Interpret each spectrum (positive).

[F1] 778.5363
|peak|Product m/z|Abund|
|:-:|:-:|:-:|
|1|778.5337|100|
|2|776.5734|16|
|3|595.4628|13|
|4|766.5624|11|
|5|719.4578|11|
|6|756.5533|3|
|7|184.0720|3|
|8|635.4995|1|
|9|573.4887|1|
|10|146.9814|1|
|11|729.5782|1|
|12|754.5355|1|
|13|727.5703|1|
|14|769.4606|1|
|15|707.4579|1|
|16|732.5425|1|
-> Ion formula probably C44H77NO8P+. It comes off at 6.1 min.

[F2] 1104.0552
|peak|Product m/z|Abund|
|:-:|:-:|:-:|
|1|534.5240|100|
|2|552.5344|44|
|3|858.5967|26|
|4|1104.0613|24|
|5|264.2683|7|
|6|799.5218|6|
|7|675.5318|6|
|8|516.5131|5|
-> Ion formula probably C70H139N2O6+. Much of the strong signal is not assigned to this ion. It comes off at 7.2 min.

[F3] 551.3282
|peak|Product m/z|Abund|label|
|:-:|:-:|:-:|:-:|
|1|551.3289|100|precursor|
|2|439.2033|73|C26H32O4P+|
|3|495.2661|62|C30H40O4P+ loss of C4H8|
|4|383.1411|34|C22H24O4P+|
|5|327.0782|16|C18H16O4P+|
|6|549.5541|4||
-> [M+H]+ of C34H47O4P; best candidate, uncertain: bis(2,4-ditert-butylphenyl) phenyl phosphate, CC(C)(C)c1ccc(OP(=O)(Oc2ccccc2)Oc2ccc(C(C)(C)C)cc2C(C)(C)C)c(C(C)(C)C)c1. Class: Organic phosphoric acids and derivatives. (p = 0.55). It comes off at 5.7 min.
Candidates for C34H47O4P [M+H]+, with the chance of each: bis(2,4-ditert-butylphenyl) phenyl phosphate, CC(C)(C)c1ccc(OP(=O)(Oc2ccccc2)Oc2ccc(C(C)(C)C)cc2C(C)(C)C)c(C(C)(C)C)c1 (0.55); none of these (0.45)

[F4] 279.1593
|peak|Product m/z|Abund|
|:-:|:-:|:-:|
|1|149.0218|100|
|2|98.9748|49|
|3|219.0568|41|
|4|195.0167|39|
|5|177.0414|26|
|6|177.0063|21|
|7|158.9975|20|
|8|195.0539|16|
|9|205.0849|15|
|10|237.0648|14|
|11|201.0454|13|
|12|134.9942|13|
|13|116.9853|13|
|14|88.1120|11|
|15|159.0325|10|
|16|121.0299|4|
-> The ion is C16H23O4+. Much of the strong signal is not assigned to this ion. It comes off at 5.6 min.

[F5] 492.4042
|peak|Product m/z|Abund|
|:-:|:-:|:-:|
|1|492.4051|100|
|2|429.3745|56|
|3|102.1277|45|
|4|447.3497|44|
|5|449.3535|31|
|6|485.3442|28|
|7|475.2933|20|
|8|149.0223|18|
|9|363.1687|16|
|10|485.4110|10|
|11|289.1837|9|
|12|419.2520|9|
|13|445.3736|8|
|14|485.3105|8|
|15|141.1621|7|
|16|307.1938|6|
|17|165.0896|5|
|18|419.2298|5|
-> Ion formula probably C30H54NO4+. It comes off at 5.6 min.

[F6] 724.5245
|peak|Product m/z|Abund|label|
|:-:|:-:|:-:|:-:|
|1|724.5272|100|precursor|
|2|361.2740|37|C23H37O3+|
|3|364.2614|21||
|4|583.5079|12|C39H67O3+|
|5|484.2815|3|C25H43NO6P+|
|6|279.2674|2|C19H35O+|
-> A weak lead: PE O-36:5, C41H74NO7P, [M+H]+. (p = 0.59). It comes off at 6.7 min.

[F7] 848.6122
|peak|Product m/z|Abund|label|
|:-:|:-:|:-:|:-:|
|1|848.6142|100|precursor|
|2|184.0727|27|C5H15NO4P+|
|3|787.6007|10|C48H84O6P+ loss of CH3NO2|
|4|786.5969|3||
|5|185.0766|2||
|6|789.4783|1||
-> Ion formula probably C49H87NO8P+. Class: Glycerophospholipids. (p = 0.85). It comes off at 7.1 min.

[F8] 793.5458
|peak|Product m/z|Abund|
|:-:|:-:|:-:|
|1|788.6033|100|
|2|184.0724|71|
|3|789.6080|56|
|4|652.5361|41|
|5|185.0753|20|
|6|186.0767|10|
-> Ion formula probably C44H78N2O8P+. It comes off at 7.0 min.

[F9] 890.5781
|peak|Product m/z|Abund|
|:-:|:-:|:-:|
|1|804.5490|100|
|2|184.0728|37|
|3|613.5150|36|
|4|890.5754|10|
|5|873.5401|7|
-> Ion formula probably C46H85NO13P+. It comes off at 5.6 min.

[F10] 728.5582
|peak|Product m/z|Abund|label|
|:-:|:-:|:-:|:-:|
|1|728.5578|100|precursor|
|2|337.2733|47|C21H37O3+|
|3|392.2916|22|C20H43NO4P+|
|4|587.5378|13|C39H71O3+|
|5|460.2804|3|C23H43NO6P+|
|6|307.2986|2|C21H39O+|
-> A weak lead: PE O-36:3, C41H78NO7P, [M+H]+. (p = 0.52). It comes off at 7.4 min.

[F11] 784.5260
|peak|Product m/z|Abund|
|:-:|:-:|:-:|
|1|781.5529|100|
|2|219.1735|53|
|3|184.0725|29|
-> Ion formula probably C48H70N3O6+. It comes off at 5.7 min.

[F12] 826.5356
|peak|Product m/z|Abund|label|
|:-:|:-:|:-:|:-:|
|1|826.5349|100|precursor|
|2|822.4776|17||
|3|767.4595|14|C43H69NaO8P+ loss of C3H9N|
|4|643.4666|12||
|5|808.5824|9||
|6|184.0724|3||
|7|621.4870|1||
-> The ion is C46H78NNaO8P+. Class: Glycerophospholipids. (p = 0.96). It comes off at 5.7 min.

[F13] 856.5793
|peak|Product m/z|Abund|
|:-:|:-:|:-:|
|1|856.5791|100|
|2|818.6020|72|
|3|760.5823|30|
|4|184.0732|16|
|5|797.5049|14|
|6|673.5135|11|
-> Ion formula probably C48H84NNaO8P+. This scan alone may not settle the call. It comes off at 6.7 min.

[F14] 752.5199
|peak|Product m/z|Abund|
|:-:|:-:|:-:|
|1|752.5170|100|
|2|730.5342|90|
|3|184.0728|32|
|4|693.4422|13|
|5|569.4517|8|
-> Ion formula probably C40H76NNaO8P+. This scan alone may not settle the call. It comes off at 5.6 min.

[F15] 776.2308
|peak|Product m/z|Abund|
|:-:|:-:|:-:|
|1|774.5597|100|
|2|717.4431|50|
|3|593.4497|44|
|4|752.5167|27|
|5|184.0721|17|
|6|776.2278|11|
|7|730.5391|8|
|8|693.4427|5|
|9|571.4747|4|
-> Reads as siloxane background ion. This scan alone may not settle the call. (p = 0.93). It comes off at 5.6 min.

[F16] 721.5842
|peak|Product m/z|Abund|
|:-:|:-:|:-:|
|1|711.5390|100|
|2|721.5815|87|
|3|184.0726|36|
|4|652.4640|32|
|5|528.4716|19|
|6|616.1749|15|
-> Ion formula probably C39H82N2O7P+. This scan alone may not settle the call. Much of the strong signal is not assigned to this ion. It comes off at 5.6 min.

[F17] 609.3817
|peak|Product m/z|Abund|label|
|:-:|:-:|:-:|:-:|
|1|609.3788|100|precursor|
|2|439.2021|89|C26H32O4P+|
|3|551.3270|69|C34H48O4P+ loss of C2H6N2|
|4|495.2646|46|C30H40O4P+|
|5|59.0628|36||
|6|383.1395|34|C22H24O4P+|
|7|327.0790|20||
|8|551.3704|5||
-> Ion formula probably C36H54N2O4P+. Another ion of the same compound would help confirm this. (p = 0.66). It comes off at 5.7 min.

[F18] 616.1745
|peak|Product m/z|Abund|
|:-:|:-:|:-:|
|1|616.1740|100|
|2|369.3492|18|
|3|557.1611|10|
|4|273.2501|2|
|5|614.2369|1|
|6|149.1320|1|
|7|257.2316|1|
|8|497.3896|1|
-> Reads as siloxane background ion. This scan alone may not settle the call. (p = 0.93). It comes off at 6.1 min.

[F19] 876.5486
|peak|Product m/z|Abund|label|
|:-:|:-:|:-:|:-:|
|1|876.5499|100|precursor|
|2|693.4825|17||
|3|817.4756|14|C47H71NaO8P+ loss of C3H9N|
|4|854.5662|8||
|5|184.0732|3||
|6|671.5026|1||
-> Likely formula C50H80NO8P ([M+Na]+, ion C50H80NNaO8P+). Class: Glycerophospholipids. This scan alone may not settle the call. (p = 0.85). It comes off at 5.7 min.

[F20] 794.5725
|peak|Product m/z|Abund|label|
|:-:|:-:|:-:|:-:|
|1|794.5681|100|precursor|
|2|184.0727|24|C5H15NO4P+|
|3|770.5671|21||
-> Ion formula probably C45H81NO8P+. This scan alone may not settle the call. (p = 0.73). It comes off at 6.1 min.

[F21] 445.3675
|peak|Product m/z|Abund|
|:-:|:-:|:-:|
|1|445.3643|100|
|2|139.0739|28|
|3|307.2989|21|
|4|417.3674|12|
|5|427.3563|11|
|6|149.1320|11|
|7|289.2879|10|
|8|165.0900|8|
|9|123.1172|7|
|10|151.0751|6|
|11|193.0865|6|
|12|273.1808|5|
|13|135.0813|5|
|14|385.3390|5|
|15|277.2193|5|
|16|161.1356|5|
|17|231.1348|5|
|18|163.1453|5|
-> Precursor loses H2O to 427.3563. Fragments with one fitting formula: 149.1320 C11H17+, 123.1172 C9H15+. It comes off at 6.8 min.

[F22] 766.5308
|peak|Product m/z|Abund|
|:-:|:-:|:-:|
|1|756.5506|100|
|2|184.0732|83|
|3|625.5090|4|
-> Ion formula probably C41H78NNaO8P+. It comes off at 6.1 min.

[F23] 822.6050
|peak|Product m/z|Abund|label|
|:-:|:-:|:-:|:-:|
|1|822.5999|100|precursor|
|2|184.0730|22|C5H15NO4P+|
|3|768.5887|10|C44H83NO7P+ loss of C3H2O|
|4|760.5837|2||
-> Likely formula C47H84NO8P ([M+H]+, ion C47H85NO8P+). Class: Glycerophospholipids. (p = 0.76). It comes off at 6.8 min.

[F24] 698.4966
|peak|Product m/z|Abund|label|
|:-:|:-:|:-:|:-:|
|1|681.4700|100|C42H65O7+ loss of NH3|
|2|698.4966|42|precursor|
|3|119.0851|22|C9H11+|
|4|547.3991|4|C33H55O6+|
-> Ion formula probably C42H68NO7+. (p = 0.58). It comes off at 6.2 min.
Candidates for C42H64O7 [M+NH4]+, with the chance of each: CCCCCCCCCCCCCCCCCC(=O)OCC(O)C1OC(c2ccc(C)c(C)c2)OC2COC(c3ccc(C)c(C)c3)OC21 (0.14); none of these (0.86)

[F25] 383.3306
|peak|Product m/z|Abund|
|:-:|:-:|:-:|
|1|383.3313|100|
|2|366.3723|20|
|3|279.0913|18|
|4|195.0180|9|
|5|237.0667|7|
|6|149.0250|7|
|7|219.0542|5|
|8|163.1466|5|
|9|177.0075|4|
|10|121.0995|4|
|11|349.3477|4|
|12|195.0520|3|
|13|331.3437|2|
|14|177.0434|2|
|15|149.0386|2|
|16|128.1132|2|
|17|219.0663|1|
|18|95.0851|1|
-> Ion formula probably C27H43O+. The call may need more than this one scan. It comes off at 5.6 min.

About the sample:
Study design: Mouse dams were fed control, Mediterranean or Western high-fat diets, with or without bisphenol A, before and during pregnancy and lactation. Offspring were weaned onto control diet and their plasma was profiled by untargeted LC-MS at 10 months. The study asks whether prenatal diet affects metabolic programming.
Run type: pooled QC
Project: Metabolomics Workbench ST000670 - GNPS - Exposure to high fat diets and bisphenol
MassIVE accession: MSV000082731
